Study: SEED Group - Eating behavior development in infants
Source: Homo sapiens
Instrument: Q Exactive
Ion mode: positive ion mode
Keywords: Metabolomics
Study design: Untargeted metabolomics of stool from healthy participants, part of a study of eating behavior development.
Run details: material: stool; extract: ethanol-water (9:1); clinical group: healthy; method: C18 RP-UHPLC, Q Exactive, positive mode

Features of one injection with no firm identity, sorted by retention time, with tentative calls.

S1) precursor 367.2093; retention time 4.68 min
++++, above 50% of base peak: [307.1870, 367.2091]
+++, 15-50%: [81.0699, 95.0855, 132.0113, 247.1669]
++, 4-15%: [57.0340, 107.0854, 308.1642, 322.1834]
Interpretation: Tentative composition C18H32NaO6+. (p = 0.57).
Peak formulas, by exact mass: 367.2091 precursor | 307.1870 C16H28NaO4+ (C2H4O2 lost) | 247.1669 C14H24NaO2+ (C4H8O4 lost) | 107.0854 C8H11+ | 95.0855 C7H11+ | 81.0699 C6H9+ | 57.0340 C3H5O+

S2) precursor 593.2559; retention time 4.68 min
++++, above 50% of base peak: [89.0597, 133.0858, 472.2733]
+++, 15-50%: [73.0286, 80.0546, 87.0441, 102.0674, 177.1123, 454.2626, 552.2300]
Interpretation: Small ions: 89.0597 C4H9O2+, 87.0441 C4H7O2+, 73.0286 C3H5O2+. No confident formula. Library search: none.

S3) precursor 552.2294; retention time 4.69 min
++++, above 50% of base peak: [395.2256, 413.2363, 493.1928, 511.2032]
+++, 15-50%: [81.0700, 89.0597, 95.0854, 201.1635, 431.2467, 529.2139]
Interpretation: Small ions: 95.0854 C7H11+, 89.0597 C4H9O2+, 81.0700 C6H9+. No confident formula. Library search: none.

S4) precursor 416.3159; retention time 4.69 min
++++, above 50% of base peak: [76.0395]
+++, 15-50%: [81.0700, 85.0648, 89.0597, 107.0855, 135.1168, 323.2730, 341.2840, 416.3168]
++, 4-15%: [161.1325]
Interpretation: Tentatively Glycolithocholic acid, CC(CCC(=O)NCC(=O)O)C1CCC2C3CCC4CC(O)CCC4(C)C3CCC12C (C26H43NO4, [M+H-H2O]+). Class: Steroids and steroid derivatives. (p = 0.63).
Peak formulas, by exact mass: 416.3168 precursor | 341.2840 C24H37O+ (C2H5NO2 lost) | 323.2730 C24H35+ (C2H7NO3 lost) | 161.1325 C12H17+ | 135.1168 C10H15+ | 107.0855 C8H11+ | 85.0648 C5H9O+ | 81.0700 C6H9+ | 76.0395 C2H6NO2+
Ranked candidates for C26H43NO4 [M+H-H2O]+: Glycolithocholic acid, CC(CCC(=O)NCC(=O)O)C1CCC2C3CCC4CC(O)CCC4(C)C3CCC12C (0.63) | something else (0.37)

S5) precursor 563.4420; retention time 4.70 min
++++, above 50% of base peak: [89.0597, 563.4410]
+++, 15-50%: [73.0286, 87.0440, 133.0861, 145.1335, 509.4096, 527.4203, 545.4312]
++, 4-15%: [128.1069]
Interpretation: Ion C33H59N2O5+, likely [M+H]+ of C33H58N2O5; structure open. Class: Steroids and steroid derivatives. (p = 0.80).
Peak formulas, by exact mass: 563.4410 precursor | 545.4312 C33H57N2O4+ (H2O lost) | 527.4203 C33H55N2O3+ (2 H2O lost) | 509.4096 C33H53N2O2+ (3 H2O lost) | 145.1335 C7H17N2O+ | 128.1069 C7H14NO+ | 87.0440 C4H7O2+ | 73.0286 C3H5O2+

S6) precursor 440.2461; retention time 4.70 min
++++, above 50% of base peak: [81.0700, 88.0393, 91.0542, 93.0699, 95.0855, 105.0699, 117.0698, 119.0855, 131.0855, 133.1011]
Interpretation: [M+H]+ of C23H37NO5S; a weak lead is LTE4, CCCCCC=CCC=CC=CC=CC(SCC(N)C(=O)O)C(O)CCCC(=O)O or something close to it. (p = 0.59).
Peak formulas, by exact mass: 131.0855 C10H11+ | 119.0855 C9H11+ | 117.0698 C9H9+ | 105.0699 C8H9+ | 95.0855 C7H11+ | 93.0699 C7H9+ | 91.0542 C7H7+ | 88.0393 C3H6NO2+ | 81.0700 C6H9+

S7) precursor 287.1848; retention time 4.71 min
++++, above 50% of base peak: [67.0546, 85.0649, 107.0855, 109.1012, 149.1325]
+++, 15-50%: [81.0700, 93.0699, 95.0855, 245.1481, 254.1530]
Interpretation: Ion C15H27O5+, likely [M+H]+ of C15H26O5; structure open. (p = 0.75).
Peak formulas, by exact mass: 149.1325 C11H17+ (C4H10O5 lost) | 109.1012 C8H13+ (C7H14O5 lost) | 107.0855 C8H11+ (C7H16O5 lost) | 95.0855 C7H11+ (C8H16O5 lost) | 93.0699 C7H9+ (C8H18O5 lost) | 85.0649 C5H9O+ | 81.0700 C6H9+ | 67.0546 C5H7+

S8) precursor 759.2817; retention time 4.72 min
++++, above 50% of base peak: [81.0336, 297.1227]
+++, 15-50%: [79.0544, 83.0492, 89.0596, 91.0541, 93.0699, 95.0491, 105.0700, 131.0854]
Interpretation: Tentative composition C39H43N4O12+. (p = 0.52).
Peak formulas, by exact mass: 297.1227 C17H17N2O3+ | 131.0854 C10H11+ | 105.0700 C8H9+ | 95.0491 C6H7O+ | 93.0699 C7H9+ | 91.0541 C7H7+ | 89.0596 C4H9O2+ | 83.0492 C5H7O+ | 81.0336 C5H5O+ | 79.0544 C6H7+

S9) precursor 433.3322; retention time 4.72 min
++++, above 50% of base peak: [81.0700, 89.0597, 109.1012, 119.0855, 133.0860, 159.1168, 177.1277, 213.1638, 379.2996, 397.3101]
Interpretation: The ion is C27H45O4+. This scan alone may not settle the call. (p = 0.94).
Peak formulas, by exact mass: 397.3101 C27H41O2+ (2 H2O lost) | 379.2996 C27H39O+ (3 H2O lost) | 213.1638 C16H21+ | 177.1277 C12H17O+ | 159.1168 C12H15+ | 119.0855 C9H11+ | 109.1012 C8H13+ | 81.0700 C6H9+
Ranked candidates for C27H44O4 [M+H]+: Calcitetrol, C=C1C(=CC=C2CCCC3(C)C2CCC3C(C)CCC(O)C(C)(C)O)CC(O)CC1O (0.32) | something else (0.68)

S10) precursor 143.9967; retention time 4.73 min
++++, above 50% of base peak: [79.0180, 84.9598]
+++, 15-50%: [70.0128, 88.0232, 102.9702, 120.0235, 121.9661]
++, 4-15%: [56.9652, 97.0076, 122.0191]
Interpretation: Small ions: 79.0180 C5H3O+. No confident formula. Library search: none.

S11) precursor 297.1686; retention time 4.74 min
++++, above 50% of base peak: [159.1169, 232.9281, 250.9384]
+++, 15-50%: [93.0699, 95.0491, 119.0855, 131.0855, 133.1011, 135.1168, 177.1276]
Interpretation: Tentative composition C16H25O5+. This spectrum alone may not be enough to confirm it. (p = 0.54).
Peak formulas, by exact mass: 177.1276 C12H17O+ (C4H8O4 lost) | 159.1169 C12H15+ (C4H10O5 lost) | 135.1168 C10H15+ (C6H10O5 lost) | 131.0855 C10H11+ (C6H14O5 lost) | 119.0855 C9H11+ (C7H14O5 lost) | 95.0491 C6H7O+ | 93.0699 C7H9+

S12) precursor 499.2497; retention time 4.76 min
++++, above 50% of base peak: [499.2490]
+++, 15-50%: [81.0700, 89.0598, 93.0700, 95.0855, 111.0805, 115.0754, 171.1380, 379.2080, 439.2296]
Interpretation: Tentative composition C23H40NaO10+. (p = 0.59).
Peak formulas, by exact mass: 499.2490 precursor | 439.2296 C21H36NaO8+ (C2H4O2 lost) | 379.2080 C19H32NaO6+ (C4H8O4 lost) | 171.1380 C10H19O2+ | 115.0754 C6H11O2+ | 111.0805 C7H11O+ | 95.0855 C7H11+ | 93.0700 C7H9+ | 89.0598 C4H9O2+ | 81.0700 C6H9+

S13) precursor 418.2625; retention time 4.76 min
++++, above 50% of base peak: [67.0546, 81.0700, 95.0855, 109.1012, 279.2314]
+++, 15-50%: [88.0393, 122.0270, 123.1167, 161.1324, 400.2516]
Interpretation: Ion C21H40NO5S+, likely [M+H]+ of C21H39NO5S; structure open. (p = 0.89).
Peak formulas, by exact mass: 400.2516 C21H38NO4S+ (H2O lost) | 279.2314 C18H31O2+ (C3H9NO3S lost) | 161.1324 C12H17+ | 123.1167 C9H15+ | 122.0270 C3H8NO2S+ | 109.1012 C8H13+ | 95.0855 C7H11+ | 88.0393 C3H6NO2+ | 81.0700 C6H9+ | 67.0546 C5H7+
Ranked candidates for C21H39NO5S [M+H]+: CCCCCC(O)C(CC=CCCCCCCCC(=O)O)SCC(N)C(=O)O (in silico) (0.12) | something else (0.88)

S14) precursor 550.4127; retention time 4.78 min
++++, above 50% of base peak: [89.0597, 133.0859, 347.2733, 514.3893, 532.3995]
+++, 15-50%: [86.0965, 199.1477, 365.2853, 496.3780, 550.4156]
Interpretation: Tentative composition C32H56NO6+. This scan alone may not settle the call. (p = 0.72).
Peak formulas, by exact mass: 550.4156 precursor | 532.3995 C32H54NO5+ (H2O lost) | 514.3893 C32H52NO4+ (2 H2O lost) | 496.3780 C32H50NO3+ (3 H2O lost) | 199.1477 C15H19+ | 86.0965 C5H12N+

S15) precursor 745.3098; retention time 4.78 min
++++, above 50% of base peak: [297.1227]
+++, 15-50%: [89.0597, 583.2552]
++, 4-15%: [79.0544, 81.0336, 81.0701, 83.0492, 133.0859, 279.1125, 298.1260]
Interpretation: Tentative composition C39H45N4O11+. (p = 0.56).
Peak formulas, by exact mass: 583.2552 C33H35N4O6+ (C6H10O5 lost) | 297.1227 C17H17N2O3+ | 279.1125 C17H15N2O2+ | 83.0492 C5H7O+ | 81.0701 C6H9+ | 81.0336 C5H5O+ | 79.0544 C6H7+

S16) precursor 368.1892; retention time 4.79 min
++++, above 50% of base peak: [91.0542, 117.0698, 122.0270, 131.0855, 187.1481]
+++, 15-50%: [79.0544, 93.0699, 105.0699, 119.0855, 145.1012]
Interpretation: Ion C19H30NO4S+, likely [M+H]+ of C19H29NO4S; structure open. (p = 0.80).
Peak formulas, by exact mass: 187.1481 C14H19+ (C5H11NO4S lost) | 145.1012 C11H13+ | 131.0855 C10H11+ | 122.0270 C3H8NO2S+ | 119.0855 C9H11+ | 117.0698 C9H9+ | 105.0699 C8H9+ | 93.0699 C7H9+ | 91.0542 C7H7+ | 79.0544 C6H7+

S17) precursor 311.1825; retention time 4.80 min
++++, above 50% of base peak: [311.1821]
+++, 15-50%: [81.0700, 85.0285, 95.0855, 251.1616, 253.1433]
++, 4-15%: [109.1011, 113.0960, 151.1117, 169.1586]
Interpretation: Ion C15H28NaO5+, likely [M+Na]+ of C15H28O5; structure open. This scan alone may not settle the call. (p = 0.77).
Peak formulas, by exact mass: 311.1821 precursor | 251.1616 C13H24NaO3+ (C2H4O2 lost) | 169.1586 C11H21O+ (C4H7NaO4 lost) | 151.1117 C10H15O+ (C5H13NaO4 lost) | 113.0960 C7H13O+ (C8H15NaO4 lost) | 109.1011 C8H13+ | 95.0855 C7H11+ | 85.0285 C4H5O2+ | 81.0700 C6H9+

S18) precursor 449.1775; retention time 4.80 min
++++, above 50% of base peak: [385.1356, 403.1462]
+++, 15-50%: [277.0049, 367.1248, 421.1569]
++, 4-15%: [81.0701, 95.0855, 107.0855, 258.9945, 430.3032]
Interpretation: Small ions: 107.0855 C8H11+, 95.0855 C7H11+, 81.0701 C6H9+. No confident formula. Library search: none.

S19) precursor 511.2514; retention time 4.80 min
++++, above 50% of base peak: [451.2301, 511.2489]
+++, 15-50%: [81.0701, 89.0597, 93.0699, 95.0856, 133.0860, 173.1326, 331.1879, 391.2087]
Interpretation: Ion C24H40NaO10+, likely [M+Na]+ of C24H40O10; structure open. This scan alone may not settle the call. (p = 0.76).
Peak formulas, by exact mass: 511.2489 precursor | 451.2301 C22H36NaO8+ (C2H4O2 lost) | 391.2087 C20H32NaO6+ (C4H8O4 lost) | 331.1879 C18H28NaO4+ (C6H12O6 lost) | 173.1326 C13H17+ | 95.0856 C7H11+ | 93.0699 C7H9+ | 89.0597 C4H9O2+ | 81.0701 C6H9+

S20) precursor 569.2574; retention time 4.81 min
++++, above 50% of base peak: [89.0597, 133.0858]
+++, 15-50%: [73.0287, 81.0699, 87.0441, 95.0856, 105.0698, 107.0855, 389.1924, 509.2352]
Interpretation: Mass differences fit C2H4O2 to 509.2352. Small ions: 107.0855 C8H11+, 105.0698 C8H9+, 95.0856 C7H11+, 89.0597 C4H9O2+, 87.0441 C4H7O2+, 81.0699 C6H9+, 73.0287 C3H5O2+. No confident formula. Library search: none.

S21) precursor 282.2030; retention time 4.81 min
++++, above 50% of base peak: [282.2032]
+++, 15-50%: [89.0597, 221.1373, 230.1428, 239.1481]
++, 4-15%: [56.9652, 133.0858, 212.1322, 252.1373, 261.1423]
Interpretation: Small ions: 89.0597 C4H9O2+. No confident formula. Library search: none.

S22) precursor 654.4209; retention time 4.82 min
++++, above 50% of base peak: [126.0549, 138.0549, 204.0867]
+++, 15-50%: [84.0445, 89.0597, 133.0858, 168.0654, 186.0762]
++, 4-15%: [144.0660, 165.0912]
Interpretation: Ion C35H60NO10+, likely [M+H]+ of C35H59NO10; structure open. (p = 0.70).
Peak formulas, by exact mass: 204.0867 C8H14NO5+ | 186.0762 C8H12NO4+ | 168.0654 C8H10NO3+ | 165.0912 C10H13O2+ | 144.0660 C6H10NO3+ | 138.0549 C7H8NO2+ | 126.0549 C6H8NO2+ | 84.0445 C4H6NO+

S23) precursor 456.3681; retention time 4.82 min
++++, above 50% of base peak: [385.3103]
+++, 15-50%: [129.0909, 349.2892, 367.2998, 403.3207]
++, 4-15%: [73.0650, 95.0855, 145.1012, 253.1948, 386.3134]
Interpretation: [M+NH4]+ of C26H46O5; a weak lead is CC(O)C(O)CCC(C)C1CCC2C3C(O)CC4CC(O)CCC4(C)C3CC(O)C12C or something close to it. Class: Steroids and steroid derivatives. (p = 0.52).
Peak formulas, by exact mass: 403.3207 C26H43O3+ (2 H2O + NH3 lost) | 385.3103 C26H41O2+ (H9NO3 lost) | 367.2998 C26H39O+ (H11NO4 lost) | 145.1012 C11H13+ | 129.0909 C7H13O2+ | 95.0855 C7H11+ | 73.0650 C4H9O+
Ranked candidates for C26H46O5 [M+NH4]+: CC(O)C(O)CCC(C)C1CCC2C3C(O)CC4CC(O)CCC4(C)C3CC(O)C12C (0.22) | CC(CCC(O)CCO)C1CCC2C3C(O)CC4CC(O)CCC4(C)C3CC(O)C12C (0.13) | something else (0.65)

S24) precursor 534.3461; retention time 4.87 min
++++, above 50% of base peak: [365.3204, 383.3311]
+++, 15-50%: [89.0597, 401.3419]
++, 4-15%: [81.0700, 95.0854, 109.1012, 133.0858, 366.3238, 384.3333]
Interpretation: The ion is C27H52NO7S+. This scan alone may not settle the call.

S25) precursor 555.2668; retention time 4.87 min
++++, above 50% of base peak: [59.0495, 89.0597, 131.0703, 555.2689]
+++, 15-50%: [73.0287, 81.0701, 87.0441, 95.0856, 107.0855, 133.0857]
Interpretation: Small ions: 131.0703 C6H11O3+, 107.0855 C8H11+, 95.0856 C7H11+, 89.0597 C4H9O2+, 87.0441 C4H7O2+, 81.0701 C6H9+, 73.0287 C3H5O2+, 59.0495 C3H7O+. No confident formula. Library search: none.

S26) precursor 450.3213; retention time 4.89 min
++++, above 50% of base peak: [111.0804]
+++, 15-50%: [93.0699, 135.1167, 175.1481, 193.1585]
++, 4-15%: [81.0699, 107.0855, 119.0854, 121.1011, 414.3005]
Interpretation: [M+H]+ of C26H43NO5; probably Glycoursodeoxycholic acid, CC(CCC(=O)NCC(=O)O)C1CCC2C3C(O)CC4CC(O)CCC4(C)C3CCC12C or a near isomer. Class: Steroids and steroid derivatives. (p = 0.81).
Peak formulas, by exact mass: 414.3005 C26H40NO3+ (2 H2O lost) | 193.1585 C13H21O+ | 175.1481 C13H19+ | 135.1167 C10H15+ | 119.0854 C9H11+ | 111.0804 C7H11O+ | 107.0855 C8H11+ | 93.0699 C7H9+ | 81.0699 C6H9+
Ranked candidates for C26H43NO5 [M+H]+: glycodeoxycholic acid, CC(CCC(=O)NCC(=O)O)C1CCC2C3CCC4CC(O)CCC4(C)C3CC(O)C12C (0.08) | Glycoursodeoxycholic acid, CC(CCC(=O)NCC(=O)O)C1CCC2C3C(O)CC4CC(O)CCC4(C)C3CCC12C (0.04) | Glycohyodeoxycholic acid, CC(CCC(=O)NCC(=O)O)C1CCC2C3CC(O)C4CC(O)CCC4(C)C3CCC12C (0.04) | something else (0.84)

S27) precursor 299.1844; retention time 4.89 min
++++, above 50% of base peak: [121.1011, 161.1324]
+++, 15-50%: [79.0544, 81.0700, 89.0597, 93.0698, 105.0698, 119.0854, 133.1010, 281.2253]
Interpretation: Tentative composition C16H27O5+. This scan alone may not settle the call. (p = 0.73).
Peak formulas, by exact mass: 161.1324 C12H17+ (C4H10O5 lost) | 119.0854 C9H11+ (C7H16O5 lost) | 105.0698 C8H9+ (C8H18O5 lost) | 93.0698 C7H9+ | 89.0597 C4H9O2+ | 81.0700 C6H9+ | 79.0544 C6H7+

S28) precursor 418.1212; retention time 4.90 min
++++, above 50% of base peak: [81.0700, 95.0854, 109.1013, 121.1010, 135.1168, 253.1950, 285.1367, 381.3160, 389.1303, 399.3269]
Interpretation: Small ions: 135.1168 C10H15+, 109.1013 C8H13+, 95.0854 C7H11+, 81.0700 C6H9+. Formula candidates: C23H20N3O3S+ (score 0.21, explains 65%). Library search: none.

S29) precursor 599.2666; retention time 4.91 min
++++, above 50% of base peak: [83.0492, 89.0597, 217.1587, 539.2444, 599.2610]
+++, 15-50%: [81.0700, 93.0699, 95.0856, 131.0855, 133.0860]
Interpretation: Mass differences fit C2H4O2 to 539.2444. Small ions: 131.0855 C10H11+, 95.0856 C7H11+, 93.0699 C7H9+, 89.0597 C4H9O2+, 83.0492 C5H7O+, 81.0700 C6H9+. Formula candidates: C24H43N2O15+ (score 0.15, explains 100%); C27H44NaO13+ (score 0.11, explains 96%). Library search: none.

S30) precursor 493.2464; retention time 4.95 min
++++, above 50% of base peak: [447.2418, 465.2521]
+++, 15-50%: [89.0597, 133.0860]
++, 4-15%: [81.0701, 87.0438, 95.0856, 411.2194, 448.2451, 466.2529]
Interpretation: Mass differences fit CO to 465.2521, CH2O2 to 447.2418. Small ions: 95.0856 C7H11+, 89.0597 C4H9O2+, 87.0438 C4H7O2+, 81.0701 C6H9+. Formula candidates: C23H41O9S+ (score 0.18, explains 91%). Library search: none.
